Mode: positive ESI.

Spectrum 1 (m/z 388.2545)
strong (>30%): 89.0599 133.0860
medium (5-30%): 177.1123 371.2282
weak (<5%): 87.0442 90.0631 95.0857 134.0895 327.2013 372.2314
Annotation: Likely Octaethylene glycol, OCCOCCOCCOCCOCCOCCOCCOCCO (C16H34O9, [M+NH4]+). Eluted at 109 s.
Fragment ions: 89.0599: C4H9O2+ from *CCOCCO | 133.0860: C6H13O3+ from *CCOCCOCCO | 177.1123: C8H17O4+ from *CCOCCOCCOCCO | 371.2282: C16H35O9+ (loss of NH3)
Candidates for C16H34O9 [M+NH4]+, with the chance of each: Octaethylene glycol, OCCOCCOCCOCCOCCOCCOCCOCCO (0.90) | other (0.10)

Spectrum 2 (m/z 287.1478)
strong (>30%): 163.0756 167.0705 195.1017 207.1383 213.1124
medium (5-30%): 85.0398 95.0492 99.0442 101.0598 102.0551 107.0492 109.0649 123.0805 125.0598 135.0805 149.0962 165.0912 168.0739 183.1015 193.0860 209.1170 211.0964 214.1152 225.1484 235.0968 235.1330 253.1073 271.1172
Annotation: Likely formula C14H22O6 ([M+H]+, ion C14H23O6+). Eluted at 110 s.
Fragment ions: 95.0492: C6H7O+ (loss of C8H16O5) | 99.0442: C5H7O2+ (loss of C9H16O4) | 101.0598: C5H9O2+ (loss of C9H14O4) | 107.0492: C7H7O+ (loss of C7H16O5) | 109.0649: C7H9O+ (loss of C7H14O5) | 123.0805: C8H11O+ (loss of C6H12O5) | 125.0598: C7H9O2+ (loss of C7H14O4) | 135.0805: C9H11O+ (loss of C5H12O5) | 149.0962: C10H13O+ (loss of C4H10O5) | 165.0912: C10H13O2+ (loss of C4H10O4) | 167.0705: C9H11O3+ (loss of C5H12O3) | 183.1015: C10H15O3+ (loss of C4H8O3) | 193.0860: C11H13O3+ (loss of C3H10O3) | 195.1017: C11H15O3+ (loss of C3H8O3) | 207.1383: C13H19O2+ (loss of CH4O4) | 209.1170: C12H17O3+ (loss of C2H6O3) | 211.0964: C11H15O4+ (loss of C3H8O2) | 213.1124: C11H17O4+ (loss of C3H6O2) | 225.1484: C13H21O3+ (loss of CH2O3) | 235.0968: C13H15O4+ (loss of CH8O2) | 253.1073: C13H17O5+ (loss of CH6O) | 271.1172: C13H19O6+ (loss of CH4)
Candidates for C14H22O6 [M+H]+, with the chance of each: COc1cc(CCCO)cc(OC)c1OC(CO)CO (0.13) | other (0.87)

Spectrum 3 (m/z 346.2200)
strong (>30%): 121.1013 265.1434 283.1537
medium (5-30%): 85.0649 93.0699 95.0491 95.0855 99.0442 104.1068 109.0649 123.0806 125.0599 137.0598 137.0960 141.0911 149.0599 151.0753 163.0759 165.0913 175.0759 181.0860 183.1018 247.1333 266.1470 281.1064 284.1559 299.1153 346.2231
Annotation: Best ion formula, uncertain: C17H32NO6+. Eluted at 110 s.
Fragment ions: 85.0649: C5H9O+ | 93.0699: C7H9+ | 95.0491: C6H7O+ | 95.0855: C7H11+ | 99.0442: C5H7O2+ | 109.0649: C7H9O+ | 121.1013: C9H13+ | 123.0806: C8H11O+ | 125.0599: C7H9O2+ | 137.0598: C8H9O2+ | 137.0960: C9H13O+ | 141.0911: C8H13O2+ | 149.0599: C9H9O2+ (loss of C8H23NO4) | 151.0753: C9H11O2+ (loss of C8H21NO4) | 163.0759: C10H11O2+ (loss of C7H21NO4) | 165.0913: C10H13O2+ (loss of C7H19NO4) | 175.0759: C11H11O2+ (loss of C6H21NO4) | 181.0860: C10H13O3+ (loss of C7H19NO3) | 183.1018: C10H15O3+ (loss of C7H17NO3) | 247.1333: C15H19O3+ (loss of C2H13NO3) | 265.1434: C15H21O4+ (loss of C2H11NO2) | 283.1537: C15H23O5+ (loss of C2H9NO) | 346.2231: C17H32NO6+ precursor

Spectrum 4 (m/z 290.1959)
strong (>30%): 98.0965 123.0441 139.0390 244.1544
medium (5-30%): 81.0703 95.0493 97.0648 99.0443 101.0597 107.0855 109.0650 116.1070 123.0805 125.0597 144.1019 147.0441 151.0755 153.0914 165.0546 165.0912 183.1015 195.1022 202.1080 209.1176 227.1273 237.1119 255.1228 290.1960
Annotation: Best ion formula, uncertain: C14H28NO5+. Another ion of the same compound would help confirm this. Eluted at 108 s.
Fragment ions: 81.0703: C6H9+ | 95.0493: C6H7O+ (loss of C8H21NO4) | 97.0648: C6H9O+ (loss of C8H19NO4) | 98.0965: C6H12N+ (loss of C8H16O5) | 99.0443: C5H7O2+ (loss of C9H21NO3) | 101.0597: C5H9O2+ (loss of C9H19NO3) | 107.0855: C8H11+ (loss of C6H17NO5) | 109.0650: C7H9O+ (loss of C7H19NO4) | 116.1070: C6H14NO+ (loss of C8H14O4) | 123.0441: C7H7O2+ (loss of C7H21NO3) | 123.0805: C8H11O+ (loss of C6H17NO4) | 125.0597: C7H9O2+ (loss of C7H19NO3) | 139.0390: C7H7O3+ (loss of C7H21NO2) | 144.1019: C7H14NO2+ (loss of C7H14O3) | 147.0441: C9H7O2+ (loss of C5H21NO3) | 151.0755: C9H11O2+ (loss of C5H17NO3) | 153.0914: C9H13O2+ (loss of C5H15NO3) | 195.1022: C11H15O3+ (loss of C3H13NO2) | 202.1080: C9H16NO4+ (loss of C5H12O) | 209.1176: C12H17O3+ (loss of C2H11NO2) | 227.1273: C12H19O4+ (loss of C2H9NO) | 244.1544: C12H22NO4+ (loss of C2H6O) | 290.1960: C14H28NO5+ precursor

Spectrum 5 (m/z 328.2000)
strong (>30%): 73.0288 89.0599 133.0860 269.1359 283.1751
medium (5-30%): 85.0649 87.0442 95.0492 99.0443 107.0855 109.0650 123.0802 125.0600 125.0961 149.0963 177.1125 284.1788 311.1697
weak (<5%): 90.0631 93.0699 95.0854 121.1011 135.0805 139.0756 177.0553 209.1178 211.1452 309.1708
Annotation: By mass alone: 107.0855 C8H11+, 89.0599 C4H9O2+, 87.0442 C4H7O2+, 73.0288 C3H5O2+. Commonly read as 89.0599 (polyethylene glycol unit), though other structures fit. Formula: undetermined. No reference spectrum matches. Eluted at 111 s.

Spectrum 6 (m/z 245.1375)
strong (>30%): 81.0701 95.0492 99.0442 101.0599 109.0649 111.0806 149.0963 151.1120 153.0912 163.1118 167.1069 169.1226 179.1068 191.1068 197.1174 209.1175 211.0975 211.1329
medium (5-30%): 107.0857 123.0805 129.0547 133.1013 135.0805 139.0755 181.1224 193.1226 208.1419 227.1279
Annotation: Best ion formula, uncertain: C12H21O5+. Eluted at 110 s.
Fragment ions: 81.0701: C6H9+ (loss of C6H12O5) | 95.0492: C6H7O+ (loss of C6H14O4) | 99.0442: C5H7O2+ (loss of C7H14O3) | 101.0599: C5H9O2+ (loss of C7H12O3) | 107.0857: C8H11+ (loss of C4H10O5) | 109.0649: C7H9O+ (loss of C5H12O4) | 111.0806: C7H11O+ (loss of C5H10O4) | 123.0805: C8H11O+ (loss of C4H10O4) | 129.0547: C6H9O3+ (loss of C6H12O2) | 133.1013: C10H13+ (loss of C2H8O5) | 135.0805: C9H11O+ (loss of C3H10O4) | 139.0755: C8H11O2+ (loss of C4H10O3) | 149.0963: C10H13O+ (loss of C2H8O4) | 151.1120: C10H15O+ (loss of C2H6O4) | 153.0912: C9H13O2+ (loss of C3H8O3) | 163.1118: C11H15O+ (loss of CH6O4) | 167.1069: C10H15O2+ (loss of C2H6O3) | 169.1226: C10H17O2+ (loss of C2H4O3) | 179.1068: C11H15O2+ (loss of CH6O3) | 181.1224: C11H17O2+ (loss of CH2O2 + H2O) | 191.1068: C12H15O2+ (loss of 3 H2O) | 197.1174: C11H17O3+ (loss of CH4O2) | 209.1175: C12H17O3+ (loss of 2 H2O) | 211.0975: C11H15O4+ (loss of CH6O) | 227.1279: C12H19O4+ (loss of H2O)

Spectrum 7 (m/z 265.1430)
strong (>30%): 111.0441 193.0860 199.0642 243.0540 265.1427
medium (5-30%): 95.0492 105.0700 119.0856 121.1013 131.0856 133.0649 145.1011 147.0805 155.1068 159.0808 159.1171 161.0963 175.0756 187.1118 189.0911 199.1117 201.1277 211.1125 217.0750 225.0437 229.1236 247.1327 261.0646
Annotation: The ion is C15H21O4+. A better scan would help confirm this. Eluted at 112 s.
Fragment ions: 95.0492: C6H7O+ (loss of C9H14O3) | 105.0700: C8H9+ (loss of C7H12O4) | 111.0441: C6H7O2+ (loss of C9H14O2) | 119.0856: C9H11+ (loss of C6H10O4) | 121.1013: C9H13+ (loss of C6H8O4) | 131.0856: C10H11+ (loss of C5H10O4) | 133.0649: C9H9O+ (loss of C6H12O3) | 145.1011: C11H13+ (loss of C4H8O4) | 147.0805: C10H11O+ (loss of C5H10O3) | 155.1068: C9H15O2+ (loss of C6H6O2) | 159.0808: C11H11O+ (loss of C4H10O3) | 159.1171: C12H15+ (loss of C3H6O4) | 161.0963: C11H13O+ (loss of C4H8O3) | 175.0756: C11H11O2+ (loss of C4H10O2) | 187.1118: C13H15O+ (loss of C2H6O3) | 189.0911: C12H13O2+ (loss of C3H8O2) | 193.0860: C11H13O3+ (loss of C4H8O) | 199.1117: C14H15O+ (loss of CH6O3) | 201.1277: C14H17O+ (loss of CH2O2 + H2O) | 211.1125: C15H15O+ (loss of 3 H2O) | 229.1236: C15H17O2+ (loss of 2 H2O) | 247.1327: C15H19O3+ (loss of H2O) | 265.1427: C15H21O4+ precursor

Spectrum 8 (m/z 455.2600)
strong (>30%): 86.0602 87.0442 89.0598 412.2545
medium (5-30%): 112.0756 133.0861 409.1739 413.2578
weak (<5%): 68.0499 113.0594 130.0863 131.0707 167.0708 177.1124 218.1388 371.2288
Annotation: Losses from the precursor: HNCO to 412.2545. By mass alone: 89.0598 C4H9O2+, 87.0442 C4H7O2+, 86.0602 C4H8NO+. Commonly read as 89.0598 (polyethylene glycol unit), though other structures fit. Formula candidates: C19H39N2O10+, score 0.12. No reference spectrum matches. Eluted at 109 s.

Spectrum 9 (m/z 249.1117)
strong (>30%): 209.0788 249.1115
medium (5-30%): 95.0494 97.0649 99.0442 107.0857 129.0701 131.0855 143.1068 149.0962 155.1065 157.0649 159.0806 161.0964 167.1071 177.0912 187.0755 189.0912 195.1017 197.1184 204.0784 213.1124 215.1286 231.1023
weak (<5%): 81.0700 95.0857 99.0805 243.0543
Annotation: Best ion formula, uncertain: C14H17O4+. Eluted at 112 s.
Fragment ions: 81.0700: C6H9+ (loss of C8H8O4) | 95.0494: C6H7O+ (loss of C8H10O3) | 95.0857: C7H11+ (loss of C7H6O4) | 97.0649: C6H9O+ (loss of C8H8O3) | 99.0442: C5H7O2+ (loss of C9H10O2) | 99.0805: C6H11O+ (loss of C8H6O3) | 107.0857: C8H11+ (loss of C6H6O4) | 129.0701: C10H9+ (loss of C4H8O4) | 131.0855: C10H11+ (loss of C4H6O4) | 149.0962: C10H13O+ (loss of C4H4O3) | 157.0649: C11H9O+ (loss of C3H8O3) | 159.0806: C11H11O+ (loss of C3H6O3) | 161.0964: C11H13O+ (loss of C3H4O3) | 167.1071: C10H15O2+ (loss of C4H2O2) | 177.0912: C11H13O2+ (loss of C3H4O2) | 187.0755: C12H11O2+ (loss of C2H6O2) | 189.0912: C12H13O2+ (loss of C2H4O2) | 195.1017: C11H15O3+ (loss of C3H2O) | 231.1023: C14H15O3+ (loss of H2O) | 249.1115: C14H17O4+ precursor

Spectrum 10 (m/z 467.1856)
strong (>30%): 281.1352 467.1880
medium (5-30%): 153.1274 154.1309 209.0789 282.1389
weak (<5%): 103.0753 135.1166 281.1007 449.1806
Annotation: Tentatively dihydrophaseic acid 4-O-glucoside, CC(C=CC1(O)C2(C)COC1(C)CC(OC1OC(CO)C(O)C(O)C1O)C2)=CC(=O)O or a related isomer (C21H32O10, [M+Na]+). Another ion of the same compound would help confirm this. Eluted at 113 s.
Fragment ions: 103.0753: C5H11O2+ | 153.1274: C10H17O+ | 209.0789: C9H14NaO4+ | 281.1352: C13H22NaO5+ (loss of C8H10O5) | 467.1880: C21H32NaO10+ precursor

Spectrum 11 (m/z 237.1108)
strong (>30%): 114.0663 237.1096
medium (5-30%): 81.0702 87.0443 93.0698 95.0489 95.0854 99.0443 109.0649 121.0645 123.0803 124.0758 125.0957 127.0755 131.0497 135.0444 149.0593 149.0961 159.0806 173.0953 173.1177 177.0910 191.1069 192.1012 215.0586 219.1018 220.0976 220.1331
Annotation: Losses from the precursor: C2H4O2 to 177.0910, CH2O2 + H2O to 173.0953. By mass alone: 95.0854 C7H11+, 93.0698 C7H9+, 87.0443 C4H7O2+, 81.0702 C6H9+. Formula: undetermined. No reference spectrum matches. Eluted at 112 s.

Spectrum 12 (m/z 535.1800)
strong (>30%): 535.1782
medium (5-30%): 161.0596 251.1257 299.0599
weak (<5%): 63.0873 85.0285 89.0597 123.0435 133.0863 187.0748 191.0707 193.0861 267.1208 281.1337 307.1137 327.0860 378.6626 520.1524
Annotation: Best ion formula, uncertain: C24H32NaO12+. A better scan would help confirm this. Eluted at 108 s.
Fragment ions: 85.0285: C4H5O2+ | 89.0597: C4H9O2+ | 123.0435: C7H7O2+ | 133.0863: C6H13O3+ | 161.0596: C10H9O2+ | 187.0748: C12H11O2+ | 191.0707: C11H11O3+ | 193.0861: C11H13O3+ | 251.1257: C12H20NaO4+ | 267.1208: C12H20NaO5+ | 281.1337: C22H17+ | 307.1137: C14H20NaO6+ | 327.0860: C16H16NaO6+ | 520.1524: C23H29NaO12+• | 535.1782: C24H32NaO12+ precursor

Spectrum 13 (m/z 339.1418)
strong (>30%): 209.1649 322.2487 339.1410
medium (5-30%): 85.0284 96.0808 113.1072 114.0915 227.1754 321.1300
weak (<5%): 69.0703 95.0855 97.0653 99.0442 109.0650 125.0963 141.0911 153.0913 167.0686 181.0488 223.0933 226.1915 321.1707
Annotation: Best ion formula, uncertain: C15H24NaO7+. A better scan would help confirm this. Eluted at 109 s.

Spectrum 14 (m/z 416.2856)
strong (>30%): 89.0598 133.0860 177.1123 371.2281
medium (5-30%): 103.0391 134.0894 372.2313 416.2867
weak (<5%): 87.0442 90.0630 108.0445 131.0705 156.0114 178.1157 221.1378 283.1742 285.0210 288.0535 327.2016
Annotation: Likely formula C18H38O9 ([M+NH4]+, ion C18H42NO9+). Eluted at 110 s.
Fragment ions: 87.0442: C4H7O2+ | 89.0598: C4H9O2+ | 103.0391: C4H7O3+ | 133.0860: C6H13O3+ | 177.1123: C8H17O4+ | 221.1378: C10H21O5+ (loss of C8H21NO4) | 283.1742: C12H27O7+ (loss of C6H15NO2) | 371.2281: C16H35O9+ (loss of C2H7N) | 416.2867: C18H42NO9+ precursor
Candidates for C18H38O9 [M+NH4]+, with the chance of each: 3,6,9,12,15,18,21,24-octaoxahexacosan-1-ol, CCOCCOCCOCCOCCOCCOCCOCCOCCO (0.41) | other (0.59)

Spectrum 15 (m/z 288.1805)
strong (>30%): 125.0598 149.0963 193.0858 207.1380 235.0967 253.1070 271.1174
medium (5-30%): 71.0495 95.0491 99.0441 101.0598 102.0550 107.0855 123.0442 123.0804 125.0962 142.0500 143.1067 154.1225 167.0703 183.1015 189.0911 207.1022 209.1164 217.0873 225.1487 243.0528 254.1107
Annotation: Best ion formula, uncertain: C14H26NO5+. A better scan would help confirm this. Eluted at 112 s.
Fragment ions: 71.0495: C4H7O+ | 95.0491: C6H7O+ (loss of C8H19NO4) | 99.0441: C5H7O2+ (loss of C9H19NO3) | 101.0598: C5H9O2+ (loss of C9H17NO3) | 102.0550: C4H8NO2+ (loss of C10H18O3) | 107.0855: C8H11+ (loss of C6H15NO5) | 123.0442: C7H7O2+ (loss of C7H19NO3) | 123.0804: C8H11O+ (loss of C6H15NO4) | 125.0598: C7H9O2+ (loss of C7H17NO3) | 125.0962: C8H13O+ (loss of C6H13NO4) | 142.0500: C6H8NO3+ (loss of C8H18O2) | 143.1067: C8H15O2+ (loss of C6H11NO3) | 149.0963: C10H13O+ (loss of C4H13NO4) | 154.1225: C9H16NO+ (loss of C5H10O4) | 183.1015: C10H15O3+ (loss of C4H11NO2) | 189.0911: C12H13O2+ (loss of C2H13NO3) | 193.0858: C11H13O3+ (loss of C3H13NO2) | 207.1022: C12H15O3+ (loss of C2H11NO2) | 207.1380: C13H19O2+ (loss of CH7NO3) | 209.1164: C12H17O3+ (loss of C2H9NO2) | 225.1487: C13H21O3+ (loss of CH5NO2)

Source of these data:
Sample origin: Homo sapiens
Acquired on: Q Exactive
Method: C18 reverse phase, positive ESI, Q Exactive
Time: day 2
Extract: ethanol-water (9:1)
Material: oral cavity swab
